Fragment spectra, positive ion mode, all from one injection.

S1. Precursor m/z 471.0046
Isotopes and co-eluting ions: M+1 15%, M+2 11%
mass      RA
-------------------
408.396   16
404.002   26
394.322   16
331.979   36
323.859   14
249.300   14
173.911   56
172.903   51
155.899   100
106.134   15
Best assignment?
Reads as inorganic or metal-containing ion. Estimated probability 0.65. Retention time: 660 s. CE 35.

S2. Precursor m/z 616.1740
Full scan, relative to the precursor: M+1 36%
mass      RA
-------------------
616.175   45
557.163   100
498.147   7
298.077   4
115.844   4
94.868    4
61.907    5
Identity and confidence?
Tentative formulas, best first: C28H30N3O13+ (score 0.09, explains 59%). Retention time: 635 s. CE 35.

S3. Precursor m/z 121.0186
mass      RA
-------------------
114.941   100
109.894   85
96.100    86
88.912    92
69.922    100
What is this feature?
Reads as inorganic or metal-containing ion. Estimated probability 0.65. Retention time: 1285 s. CE 35.

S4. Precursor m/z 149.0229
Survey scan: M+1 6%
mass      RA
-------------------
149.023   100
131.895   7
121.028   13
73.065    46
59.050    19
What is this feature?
Best ion formula, uncertain: C8H5O3+. Retention time: 1405 s. CE 35.

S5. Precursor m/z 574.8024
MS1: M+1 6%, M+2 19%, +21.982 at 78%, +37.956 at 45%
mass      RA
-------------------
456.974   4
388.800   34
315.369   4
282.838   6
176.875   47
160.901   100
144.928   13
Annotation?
Reads as inorganic or metal-containing ion. Estimated probability 0.80. Retention time: 1092 s. CE 35.

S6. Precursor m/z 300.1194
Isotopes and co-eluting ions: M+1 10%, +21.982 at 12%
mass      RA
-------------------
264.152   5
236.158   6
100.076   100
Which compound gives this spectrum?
Tentative formulas, best first: C10H23NO7P+ (score 0.37, explains 49%). Small ions: 100.076 C5H10NO+. Retention time: 236 s. CE 35.

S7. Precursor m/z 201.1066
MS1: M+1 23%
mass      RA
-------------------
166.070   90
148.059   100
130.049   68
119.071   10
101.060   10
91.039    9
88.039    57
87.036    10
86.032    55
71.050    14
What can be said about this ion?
Losses from the precursor: H2O + NH3 to 166.070. Small ions: 71.050 C4H7O+. Retention time: 404 s. CE 35.

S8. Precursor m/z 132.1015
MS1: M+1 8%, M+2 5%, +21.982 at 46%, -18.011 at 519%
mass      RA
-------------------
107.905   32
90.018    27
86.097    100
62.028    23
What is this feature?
Ion C6H14NO2+, likely [M+H]+ of C6H13NO2; structure open. Estimated probability 0.77. Retention time: 1679 s. CE 35.
Possible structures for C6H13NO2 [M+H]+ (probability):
0.27 Isoleucine, CCC(C)C(N)C(=O)O
0.06 Leucine, CC(C)CC(N)C(=O)O
0.67 something else
Annotated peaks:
86.097 C5H12N+ loss of CH2O2

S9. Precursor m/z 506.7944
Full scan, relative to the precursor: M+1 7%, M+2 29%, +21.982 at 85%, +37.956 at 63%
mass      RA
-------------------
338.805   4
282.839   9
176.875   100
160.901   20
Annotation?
Reads as inorganic or metal-containing ion. Estimated probability 0.80. Retention time: 1017 s. CE 35.

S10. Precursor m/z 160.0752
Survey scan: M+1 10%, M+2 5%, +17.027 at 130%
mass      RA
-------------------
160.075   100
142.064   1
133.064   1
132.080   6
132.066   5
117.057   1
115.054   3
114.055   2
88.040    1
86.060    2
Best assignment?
Ion C10H10NO+, likely [M+H]+ of C10H9NO; structure open. Estimated probability 0.80. Retention time: 663 s. CE 35.
Possible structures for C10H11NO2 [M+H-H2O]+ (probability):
0.14 5-Hydroxytryptophol, OCCc1c[nH]c2ccc(O)cc12
0.86 something else
Annotated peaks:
115.054 C9H7+ loss of CH3NO
117.057 C8H7N+•
132.080 C9H10N+ loss of CO
133.064 C9H9O+ loss of HCN
142.064 C10H8N+ loss of H2O
160.075 C10H10NO+ precursor

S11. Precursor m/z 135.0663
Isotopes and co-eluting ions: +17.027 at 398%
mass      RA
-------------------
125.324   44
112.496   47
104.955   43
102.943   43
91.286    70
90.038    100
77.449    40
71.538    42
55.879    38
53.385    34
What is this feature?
Best ion formula, uncertain: C6H7N4+. Much of the strong signal is not assigned to this ion. Retention time: 446 s. CE 35.

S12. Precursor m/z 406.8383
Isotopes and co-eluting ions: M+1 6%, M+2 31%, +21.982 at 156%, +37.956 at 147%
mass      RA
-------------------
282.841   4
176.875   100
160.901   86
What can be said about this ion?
Reads as inorganic or metal-containing ion. Estimated probability 0.80. Retention time: 1037 s. CE 35.

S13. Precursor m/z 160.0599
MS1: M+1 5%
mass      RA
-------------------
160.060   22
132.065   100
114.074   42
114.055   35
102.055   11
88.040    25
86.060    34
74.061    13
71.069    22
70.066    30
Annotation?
Ion formula C6H10NO4+; adduct and structure open. Estimated probability 1.00. Retention time: 483 s. CE 35.
Possible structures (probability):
0.30 N-(2-hydroxyethyl)iminodiacetic acid, O=C(O)CN(CCO)CC(=O)O as [M+H-H2O]+
0.16 2-(2-oxomorpholin-4-yl)acetic acid, O=C(O)CN1CCOC(=O)C1 as [M+H]+
0.04 4-(2-hydroxyethyl)morpholine-2,5-dione, O=C1CN(CCO)C(=O)CO1 as [M+H]+
0.03 O=C1CN(CCO)CC(=O)O1 as [M+H]+ (in silico)
0.47 something else
Annotated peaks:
70.066 C4H8N+ loss of C2H2O4
74.061 C3H8NO+ loss of C3H2O3
86.060 C4H8NO+ loss of C2H2O3
88.040 C3H6NO2+ loss of C3H4O2
102.055 C4H8NO2+ loss of C2H2O2
114.055 C5H8NO2+ loss of CH2O2
132.065 C5H10NO3+ loss of CO
160.060 C6H10NO4+ precursor

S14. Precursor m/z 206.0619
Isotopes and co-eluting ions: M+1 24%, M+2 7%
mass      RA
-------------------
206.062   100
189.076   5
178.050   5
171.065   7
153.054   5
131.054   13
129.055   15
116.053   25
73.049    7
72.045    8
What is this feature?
Small ions: 129.055 C6H9O3+, 72.045 C3H6NO+. Retention time: 422 s. CE 35.

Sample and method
Organism: Mus musculus
Acquired on: Thermo Q Exactive Orbitrap
Treatment: 13C-glucose infusion of dam for 3 hours
Genotype: Akita diabetic dam
Health: diabetic pregnancy (hyperglycemic)
Material: maternal serum
Time: embryonic day 12
Project: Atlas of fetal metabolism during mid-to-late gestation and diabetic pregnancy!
